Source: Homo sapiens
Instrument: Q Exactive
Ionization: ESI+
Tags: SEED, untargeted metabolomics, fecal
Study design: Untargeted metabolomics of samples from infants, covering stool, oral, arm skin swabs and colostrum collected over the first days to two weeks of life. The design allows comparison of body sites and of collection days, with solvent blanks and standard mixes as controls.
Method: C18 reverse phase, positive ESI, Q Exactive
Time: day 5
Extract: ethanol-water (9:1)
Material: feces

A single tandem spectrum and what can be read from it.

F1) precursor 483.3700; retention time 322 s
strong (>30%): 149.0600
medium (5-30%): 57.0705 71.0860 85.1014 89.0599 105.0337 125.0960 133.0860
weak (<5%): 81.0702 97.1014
Fragments with one fitting formula: 89.0599 C4H9O2+, 85.1014 C6H13+, 71.0860 C5H11+, 57.0705 C4H9+. Ranked ion formulas (unconfirmed): C28H51O6+ (score 0.56, explains 97%). The first would be C28H50O6 as [M+H]+. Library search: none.
